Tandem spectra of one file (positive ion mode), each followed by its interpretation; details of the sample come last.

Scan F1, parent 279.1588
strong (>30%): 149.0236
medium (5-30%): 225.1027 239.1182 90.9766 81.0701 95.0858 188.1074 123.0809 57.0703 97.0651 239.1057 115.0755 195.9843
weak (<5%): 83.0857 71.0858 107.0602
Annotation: Ion formula probably C16H23O4+. Likely class: Benzene and substituted derivatives. Estimated probability 0.76. Retention 7.5 min.
Candidates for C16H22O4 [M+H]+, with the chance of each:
  Dibutyl phthalate, CCCCOC(=O)c1ccccc1C(=O)OCCCC, p=0.13
  Diisobutyl phthalate, CC(C)COC(=O)c1ccccc1C(=O)OCC(C)C, p=0.05
  Octyl hydrogen phthalate, CCCCCCCCOC(=O)c1ccccc1C(=O)O, p=0.03
  something else, p=0.79
Annotated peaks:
  149.0236: C8H5O3+
  123.0809: C8H11O+
  115.0755: C6H11O2+
  97.0651: C6H9O+
  95.0858: C7H11+
  83.0857: C6H11+
  81.0701: C6H9+
  71.0858: C5H11+
  57.0703: C4H9+

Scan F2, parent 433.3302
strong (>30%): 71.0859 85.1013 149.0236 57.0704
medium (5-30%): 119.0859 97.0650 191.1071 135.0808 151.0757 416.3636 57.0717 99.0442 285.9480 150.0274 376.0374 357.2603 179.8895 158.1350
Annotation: Likely formula C27H44O4 ([M+H]+, ion C27H45O4+). Likely class: Benzene and substituted derivatives. Estimated probability 0.88. Retention 7.8 min.
Candidates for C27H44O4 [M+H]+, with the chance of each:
  CC(C)CCCCCCCOC(=O)c1ccccc1C(=O)OCCCCCCC(C)C, p=0.14
  2-O-decyl 1-O-nonyl benzene-1,2-dicarboxylate, CCCCCCCCCCOC(=O)c1ccccc1C(=O)OCCCCCCCCC, p=0.09
  something else, p=0.77
Annotated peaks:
  191.1071: C12H15O2+
  151.0757: C9H11O2+
  149.0236: C8H5O3+
  135.0808: C9H11O+
  119.0859: C9H11+
  99.0442: C5H7O2+
  97.0650: C6H9O+
  85.1013: C6H13+
  71.0859: C5H11+
  57.0704: C4H9+

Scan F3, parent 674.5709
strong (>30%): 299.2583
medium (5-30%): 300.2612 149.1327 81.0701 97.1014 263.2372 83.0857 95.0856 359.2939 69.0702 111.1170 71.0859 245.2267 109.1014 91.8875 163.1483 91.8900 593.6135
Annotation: Likely formula C42H72O5 ([M+NH4]+, ion C42H76NO5+). Estimated probability 0.75. Retention 8.0 min.
Annotated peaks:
  299.2583: C18H35O3+
  263.2372: C18H31O+
  245.2267: C18H29+
  163.1483: C12H19+
  149.1327: C11H17+
  111.1170: C8H15+
  109.1014: C8H13+
  97.1014: C7H13+
  95.0856: C7H11+
  83.0857: C6H11+
  81.0701: C6H9+
  71.0859: C5H11+
  69.0702: C5H9+

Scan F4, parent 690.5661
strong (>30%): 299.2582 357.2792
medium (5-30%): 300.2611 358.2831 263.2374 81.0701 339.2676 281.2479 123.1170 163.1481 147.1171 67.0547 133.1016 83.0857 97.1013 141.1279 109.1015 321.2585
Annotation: Likely formula C42H72O6 ([M+NH4]+, ion C42H76NO6+). Estimated probability 0.73. Retention 8.0 min.
Annotated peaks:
  357.2792: C24H37O2+
  321.2585: C24H33+
  299.2582: C18H35O3+
  281.2479: C18H33O2+
  263.2374: C18H31O+
  163.1481: C12H19+
  147.1171: C11H15+
  141.1279: C9H17O+
  133.1016: C10H13+
  123.1170: C9H15+
  109.1015: C8H13+
  97.1013: C7H13+
  83.0857: C6H11+
  81.0701: C6H9+
  67.0547: C5H7+

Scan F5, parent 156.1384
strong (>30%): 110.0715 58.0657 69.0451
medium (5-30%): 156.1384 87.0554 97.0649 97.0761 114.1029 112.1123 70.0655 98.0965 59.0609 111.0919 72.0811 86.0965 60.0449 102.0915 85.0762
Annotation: Likely formula C9H17NO ([M+H]+, ion C9H18NO+). Retention 8.2 min.

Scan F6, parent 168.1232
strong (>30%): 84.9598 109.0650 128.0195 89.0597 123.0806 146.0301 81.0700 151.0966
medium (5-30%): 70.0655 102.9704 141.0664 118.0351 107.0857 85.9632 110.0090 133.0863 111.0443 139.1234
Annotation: The ion is C6H18NO4+. Some main peaks are unassigned, so the spectrum may be mixed. Retention 9.5 min.

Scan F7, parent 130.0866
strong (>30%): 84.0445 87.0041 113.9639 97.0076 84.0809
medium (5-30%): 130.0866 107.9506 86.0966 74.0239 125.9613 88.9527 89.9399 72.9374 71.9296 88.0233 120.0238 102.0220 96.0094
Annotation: Likely formula C6H11NO2 ([M+H]+, ion C6H12NO2+). Some main peaks are unassigned, so the spectrum may be mixed. Retention 9.8 min.

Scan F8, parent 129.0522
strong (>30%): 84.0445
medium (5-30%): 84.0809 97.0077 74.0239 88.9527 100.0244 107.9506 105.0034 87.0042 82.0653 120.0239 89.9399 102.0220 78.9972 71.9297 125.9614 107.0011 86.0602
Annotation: By mass alone: 84.0445 C4H6NO+, 74.0239 C2H4NO2+. Retention 9.8 min.

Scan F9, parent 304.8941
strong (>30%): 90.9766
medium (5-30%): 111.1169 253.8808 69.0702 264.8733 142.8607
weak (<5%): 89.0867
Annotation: Likely inorganic or metal-containing ion. Estimated probability 0.80. Retention 9.9 min.
